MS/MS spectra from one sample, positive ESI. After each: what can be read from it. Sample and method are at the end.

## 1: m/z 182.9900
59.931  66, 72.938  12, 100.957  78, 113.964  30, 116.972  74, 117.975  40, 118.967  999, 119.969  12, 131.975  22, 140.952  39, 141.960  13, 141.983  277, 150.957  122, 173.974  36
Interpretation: Reads as inorganic or metal-containing ion. Estimated probability 0.80. RT = 469 s

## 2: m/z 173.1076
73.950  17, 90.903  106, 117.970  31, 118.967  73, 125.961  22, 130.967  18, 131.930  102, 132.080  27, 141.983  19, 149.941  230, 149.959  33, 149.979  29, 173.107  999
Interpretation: Reads as inorganic or metal-containing ion. Estimated probability 0.80. RT = 474 s

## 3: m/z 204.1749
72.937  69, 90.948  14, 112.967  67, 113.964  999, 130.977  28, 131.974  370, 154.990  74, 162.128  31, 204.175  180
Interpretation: Best ion formula, uncertain: C14H22N+. This spectrum alone may not be enough to confirm it. Much of the strong signal is not assigned to this ion. RT = 476 s

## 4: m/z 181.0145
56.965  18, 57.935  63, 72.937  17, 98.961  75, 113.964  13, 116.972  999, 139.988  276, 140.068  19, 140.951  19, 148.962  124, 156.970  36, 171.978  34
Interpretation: Reads as inorganic or metal-containing ion. Estimated probability 0.80. RT = 476 s

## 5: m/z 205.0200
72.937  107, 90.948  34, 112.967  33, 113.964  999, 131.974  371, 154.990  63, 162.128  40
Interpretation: Reads as inorganic or metal-containing ion. Estimated probability 0.80. RT = 477 s

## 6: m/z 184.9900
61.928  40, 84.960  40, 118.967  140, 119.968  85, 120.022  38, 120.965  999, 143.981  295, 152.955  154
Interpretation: Reads as inorganic or metal-containing ion. Estimated probability 0.80. RT = 480 s

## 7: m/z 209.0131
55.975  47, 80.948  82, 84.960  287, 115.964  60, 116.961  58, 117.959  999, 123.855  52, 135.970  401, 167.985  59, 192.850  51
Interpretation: Reads as inorganic or metal-containing ion. Estimated probability 0.80. RT = 480 s

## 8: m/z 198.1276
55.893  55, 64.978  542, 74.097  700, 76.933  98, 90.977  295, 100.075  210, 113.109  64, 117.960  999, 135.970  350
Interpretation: The ion is C14H16N+. This scan alone may not settle the call. Much of the strong signal is not assigned to this ion. RT = 485 s

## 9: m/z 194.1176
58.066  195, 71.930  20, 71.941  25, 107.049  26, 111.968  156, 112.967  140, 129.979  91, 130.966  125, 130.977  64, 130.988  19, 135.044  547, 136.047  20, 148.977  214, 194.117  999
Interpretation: C11H16NO2+; most likely C11H16NO2 as [M]+. No structure assigned. RT = 486 s

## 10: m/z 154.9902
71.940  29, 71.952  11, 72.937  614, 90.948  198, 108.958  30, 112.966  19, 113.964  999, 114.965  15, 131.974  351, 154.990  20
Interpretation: Reads as inorganic or metal-containing ion. Estimated probability 0.80. RT = 486 s

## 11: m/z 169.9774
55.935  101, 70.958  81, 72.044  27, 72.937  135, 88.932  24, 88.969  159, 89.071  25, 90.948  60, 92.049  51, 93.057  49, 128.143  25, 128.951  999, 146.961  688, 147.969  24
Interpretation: Reads as inorganic or metal-containing ion. Estimated probability 0.80. RT = 488 s

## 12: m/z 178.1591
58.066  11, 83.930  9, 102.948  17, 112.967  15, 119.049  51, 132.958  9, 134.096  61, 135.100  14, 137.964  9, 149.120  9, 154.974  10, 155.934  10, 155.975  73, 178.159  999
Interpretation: Best ion formula, uncertain: C12H20N+. RT = 488 s

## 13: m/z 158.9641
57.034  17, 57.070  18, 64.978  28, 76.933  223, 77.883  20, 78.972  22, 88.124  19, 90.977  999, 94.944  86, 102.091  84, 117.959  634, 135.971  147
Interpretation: Reads as inorganic or metal-containing ion. Estimated probability 0.80. RT = 491 s

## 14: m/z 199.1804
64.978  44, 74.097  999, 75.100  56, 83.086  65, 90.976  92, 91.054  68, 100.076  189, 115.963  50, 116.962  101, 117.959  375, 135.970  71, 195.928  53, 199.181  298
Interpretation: C11H23N2O+; most likely C11H22N2O as [M+H]+. No structure assigned. Likely class: Organic carbonic acids and derivatives. Estimated probability 0.75. RT = 492 s.
Peaks:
- m/z 199.181 C11H23N2O+ precursor
- m/z 100.076 C5H10NO+ (C6H13N lost)
- m/z 91.054 C7H7+ (C4H16N2O lost)
- m/z 83.086 C6H11+ (C5H12N2O lost)
- m/z 74.097 C4H12N+ (C7H11NO lost)
Structure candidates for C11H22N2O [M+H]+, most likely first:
- 3-cyclohexyl-1,1-diethylurea, CCN(CC)C(=O)NC1CCCCC1 (0.49)
- none of these (0.51)

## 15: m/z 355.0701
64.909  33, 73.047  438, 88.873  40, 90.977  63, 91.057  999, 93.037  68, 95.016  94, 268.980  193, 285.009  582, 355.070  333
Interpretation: Reads as siloxane background ion. Estimated probability 0.95. RT = 492 s

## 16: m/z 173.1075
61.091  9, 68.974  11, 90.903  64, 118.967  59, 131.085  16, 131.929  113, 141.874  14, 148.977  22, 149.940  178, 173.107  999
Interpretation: Reads as inorganic or metal-containing ion. Estimated probability 0.80. RT = 494 s

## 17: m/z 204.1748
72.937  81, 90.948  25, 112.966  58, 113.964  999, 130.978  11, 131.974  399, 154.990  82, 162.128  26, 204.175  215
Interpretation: Best ion formula, uncertain: C14H22N+. This spectrum alone may not be enough to confirm it. Much of the strong signal is not assigned to this ion. RT = 496 s

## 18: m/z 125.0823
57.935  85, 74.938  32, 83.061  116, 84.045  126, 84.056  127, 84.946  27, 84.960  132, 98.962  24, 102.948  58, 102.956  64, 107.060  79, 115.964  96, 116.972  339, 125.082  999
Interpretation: No confident formula. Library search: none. RT = 498 s

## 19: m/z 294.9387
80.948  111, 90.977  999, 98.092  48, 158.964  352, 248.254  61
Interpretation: Reads as inorganic or metal-containing ion. Estimated probability 0.80. RT = 498 s

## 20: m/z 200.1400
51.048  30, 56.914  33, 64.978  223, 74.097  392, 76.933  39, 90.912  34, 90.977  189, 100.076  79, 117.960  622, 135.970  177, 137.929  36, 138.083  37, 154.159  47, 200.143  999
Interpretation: No confident formula. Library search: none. RT = 498 s

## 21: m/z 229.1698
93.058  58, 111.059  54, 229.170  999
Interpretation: C15H21N2+; most likely C15H20N2 as [M+H]+. No structure assigned. This scan alone may not settle the call. Estimated probability 0.80. RT = 499 s.
Peaks:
- m/z 229.170 C15H21N2+ precursor
- m/z 93.058 C6H7N+•
Structure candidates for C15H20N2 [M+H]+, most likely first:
- Vabicaserin, c1cc2c3c(c1)C1CCCC1CN3CCNC2 (0.21)
- 1,1,3,3-tetramethyl-4,5-dihydro-2H-pyrido[4,3-b]indole, CC1(C)Cc2[nH]c3ccccc3c2C(C)(C)N1 (0.03)
- none of these (0.76)

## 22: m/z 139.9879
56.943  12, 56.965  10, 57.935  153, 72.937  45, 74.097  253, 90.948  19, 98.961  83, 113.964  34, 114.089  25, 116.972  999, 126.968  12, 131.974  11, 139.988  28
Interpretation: Reads as inorganic or metal-containing ion. This scan alone may not settle the call. Estimated probability 0.78. RT = 500 s

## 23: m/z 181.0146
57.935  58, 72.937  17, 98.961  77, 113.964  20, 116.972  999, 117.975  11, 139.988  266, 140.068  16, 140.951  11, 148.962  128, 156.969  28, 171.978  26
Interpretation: Reads as inorganic or metal-containing ion. Estimated probability 0.80. RT = 502 s

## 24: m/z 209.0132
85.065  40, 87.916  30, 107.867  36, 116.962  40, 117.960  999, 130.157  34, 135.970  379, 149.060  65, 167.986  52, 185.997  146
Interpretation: Reads as inorganic or metal-containing ion. Estimated probability 0.80. RT = 503 s

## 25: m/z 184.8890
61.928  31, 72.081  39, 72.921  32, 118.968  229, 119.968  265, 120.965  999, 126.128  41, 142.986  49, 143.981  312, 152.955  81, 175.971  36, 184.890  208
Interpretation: Reads as inorganic or metal-containing ion. Estimated probability 0.80. RT = 503 s

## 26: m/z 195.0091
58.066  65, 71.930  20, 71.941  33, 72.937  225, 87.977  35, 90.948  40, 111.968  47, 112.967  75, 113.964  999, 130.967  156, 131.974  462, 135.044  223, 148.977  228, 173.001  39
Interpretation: Reads as inorganic or metal-containing ion. Estimated probability 0.80. RT = 508 s

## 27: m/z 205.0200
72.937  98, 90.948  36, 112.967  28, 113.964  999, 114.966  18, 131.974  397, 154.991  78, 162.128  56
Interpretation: Reads as inorganic or metal-containing ion. Estimated probability 0.80. RT = 509 s

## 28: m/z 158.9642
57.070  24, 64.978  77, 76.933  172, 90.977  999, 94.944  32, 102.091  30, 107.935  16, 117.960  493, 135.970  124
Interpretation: Reads as inorganic or metal-containing ion. Estimated probability 0.80. RT = 512 s

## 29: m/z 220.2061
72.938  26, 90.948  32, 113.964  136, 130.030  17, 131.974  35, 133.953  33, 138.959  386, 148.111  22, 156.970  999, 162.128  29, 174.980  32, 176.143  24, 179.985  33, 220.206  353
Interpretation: Reads as inorganic or metal-containing ion. Estimated probability 0.80. RT = 517 s

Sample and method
MS platform: Q Exactive
Study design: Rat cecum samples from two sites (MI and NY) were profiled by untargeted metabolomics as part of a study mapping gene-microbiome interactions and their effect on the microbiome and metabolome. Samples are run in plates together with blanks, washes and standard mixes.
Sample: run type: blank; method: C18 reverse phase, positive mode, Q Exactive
Title: CMI - SEED - Cecum Metabolomics
MassIVE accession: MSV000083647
